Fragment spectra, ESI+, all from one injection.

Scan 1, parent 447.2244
316.127 | 11 / 298.119 | 31 [C16H16N3O3+] / 288.133 | 15 / 270.123 | 21 [C15H16N3O2+] / 243.134 | 11 [C11H19N2O4+] / 215.139 | 38 [C10H19N2O3+] / 205.097 | 60 [C11H13N2O2+] / 197.128 | 12 [C10H17N2O2+] / 188.071 | 70 [C11H10NO2+] / 187.087 | 14 [C11H11N2O+] /
159.092 | 55 [C10H11N2+] / 157.061 | 30 [C6H9N2O3+] / 146.060 | 30 [C9H8NO+] / 144.081 | 12 [C10H10N+] / 139.051 | 12 [C6H7N2O2+] / 132.102 | 36 [C6H14NO2+] / 132.081 | 34 [C9H10N+] / 130.065 | 24 [C9H8N+] / 102.055 | 22 [C4H8NO2+] / 86.096 | 100 [C5H12N+] /
84.044 | 46 [C4H6NO+] / 70.065 | 26 [C4H8N+]
[M+H]+ of C22H30N4O6; a weak lead is CCC(C)C(NC(=O)C(N)CCC(=O)O)C(=O)NC(Cc1c[nH]c2ccccc12)C(=O)O or something close to it. Likely class: Polypeptides. Eluted at 254 s.

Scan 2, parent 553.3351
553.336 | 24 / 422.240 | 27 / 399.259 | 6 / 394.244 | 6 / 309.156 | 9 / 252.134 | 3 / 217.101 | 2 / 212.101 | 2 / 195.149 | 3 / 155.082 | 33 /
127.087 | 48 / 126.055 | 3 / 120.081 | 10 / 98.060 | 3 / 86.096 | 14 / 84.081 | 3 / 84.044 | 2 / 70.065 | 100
By mass alone: 155.082 C7H11N2O2+, 127.087 C6H11N2O+, 120.081 C8H10N+, 86.096 C5H12N+, 70.065 C4H8N+. Possible markers: 70.065 (proline immonium). Candidate ion formulas, none certain: C26H45N6O7+ (98% of fragment height). Eluted at 254 s.

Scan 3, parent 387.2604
342.202 | 23 [C16H28N3O5+ loss of C2H7N] / 327.762 | 3 / 324.192 | 7 [C16H26N3O4+ loss of C2H9NO] / 237.996 | 3 / 225.124 | 7 [C11H17N2O3+] / 222.744 | 3 / 199.212 | 3 / 197.128 | 17 [C10H17N2O2+] / 183.113 | 9 [C9H15N2O2+] / 141.066 | 3 /
132.102 | 36 [C6H14NO2+] / 118.086 | 100 [C5H12NO2+] / 86.096 | 43 [C5H12N+] / 84.044 | 14 [C4H6NO+] / 77.035 | 2 / 72.081 | 67 [C4H10N+] / 55.971 | 3 / 55.055 | 4 / 50.985 | 3
Ion formula probably C18H35N4O5+. Eluted at 258 s.

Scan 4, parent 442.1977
277.119 | 6 [C14H17N2O4+] / 259.107 | 5 [C14H15N2O3+] / 249.123 | 17 [C13H17N2O3+] / 231.113 | 13 [C13H15N2O2+] / 229.155 | 5 [C11H21N2O3+] / 215.139 | 7 [C10H19N2O3+] / 186.091 | 10 [C12H12NO+] / 166.086 | 30 [C9H12NO2+] / 120.081 | 100 [C8H10N+] / 113.060 | 2 /
103.054 | 2 / 102.055 | 6 [C4H8NO2+] / 99.044 | 6 [C5H7O2+] / 86.096 | 9 [C5H12N+] / 84.044 | 10 [C4H6NO+] / 70.065 | 22 [C4H8N+]
Likely Glu-Phe-Phe, NC(CCC(=O)O)C(=O)NC(Cc1ccccc1)C(=O)NC(Cc1ccccc1)C(=O)O or a close isomer (C23H27N3O6, [M+H]+). Likely class: Polypeptides. Eluted at 258 s.
Structure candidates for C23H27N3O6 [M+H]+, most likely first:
Glu-Phe-Phe, NC(CCC(=O)O)C(=O)NC(Cc1ccccc1)C(=O)NC(Cc1ccccc1)C(=O)O 74%
none of these 26%

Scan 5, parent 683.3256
455.174 | 2 / 427.182 | 8 / 399.007 | 2 / 356.110 | 2 / 241.081 | 3 / 229.155 | 100 [C11H21N2O3+] / 213.087 | 2 / 187.108 | 4 / 183.150 | 2 / 152.071 | 3 /
102.055 | 3 / 88.039 | 2 / 86.096 | 6 [C5H12N+] / 84.044 | 12 [C4H6NO+] / 72.081 | 31 [C4H10N+] / 70.065 | 94 [C4H8N+] / 55.055 | 2
C30H47N6O12+; most likely C30H46N6O12 as [M+H]+. No structure assigned. Eluted at 259 s.

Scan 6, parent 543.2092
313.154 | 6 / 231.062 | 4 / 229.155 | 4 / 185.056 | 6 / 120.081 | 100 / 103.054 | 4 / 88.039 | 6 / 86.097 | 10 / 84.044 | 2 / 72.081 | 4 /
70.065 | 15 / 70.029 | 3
By mass alone: 120.081 C8H10N+, 88.039 C3H6NO2+, 86.097 C5H12N+, 70.065 C4H8N+. Possible markers: 120.081 (phenylalanine immonium). Candidate ion formulas, none certain: C26H31N4O9+ (80% of fragment height). Eluted at 260 s.

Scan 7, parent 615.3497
615.349 | 67 [C31H47N6O7+ (precursor)] / 402.490 | 3 / 286.221 | 3 / 263.140 | 17 [C14H19N2O3+] / 212.821 | 2 / 175.180 | 3 / 129.102 | 100 [C6H13N2O+] / 120.081 | 3 / 117.003 | 3 / 112.991 | 2 /
111.092 | 2 / 86.097 | 15 [C5H12N+] / 84.081 | 80 [C5H10N+] / 84.044 | 5 [C4H6NO+] / 72.081 | 4 / 70.065 | 82 [C4H8N+]
Ion formula probably C31H47N6O7+. Eluted at 261 s.

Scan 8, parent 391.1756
388.884 | 7 / 374.150 | 15 [C22H20N3O3+ loss of NH3] / 245.092 | 31 [C13H13N2O3+] / 217.096 | 6 [C12H13N2O2+] / 176.183 | 5 / 170.060 | 17 [C11H8NO+] / 159.092 | 86 [C10H11N2+] / 158.118 | 10 [C8H16NO2+] / 149.023 | 19 [C8H5O3+] / 146.060 | 7 [C9H8NO+] /
144.081 | 19 [C10H10N+] / 142.065 | 7 [C10H8N+] / 132.081 | 53 [C9H10N+] / 130.065 | 43 [C9H8N+] / 116.107 | 7 [C6H14NO+] / 116.071 | 11 [C5H10NO2+] / 115.076 | 7 [C6H11O2+] / 98.097 | 6 [C6H12N+] / 83.049 | 100 [C5H7O+] / 72.081 | 10 [C4H10N+] /
55.054 | 8 [C4H7+]
Likely H-trp-trp-oh, NC(Cc1c[nH]c2ccccc12)C(=O)NC(Cc1c[nH]c2ccccc12)C(=O)O or a close isomer (C22H22N4O3, [M+H]+). Eluted at 261 s.
Structure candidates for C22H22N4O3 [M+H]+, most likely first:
H-trp-trp-oh, NC(Cc1c[nH]c2ccccc12)C(=O)NC(Cc1c[nH]c2ccccc12)C(=O)O 19%
none of these 81%

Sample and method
Species: Homo sapiens
Instrument: Q Exactive
This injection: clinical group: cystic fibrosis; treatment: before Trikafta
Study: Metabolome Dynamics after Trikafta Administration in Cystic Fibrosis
Tags: Cystic fibrosis, TRIKAFTA
MassIVE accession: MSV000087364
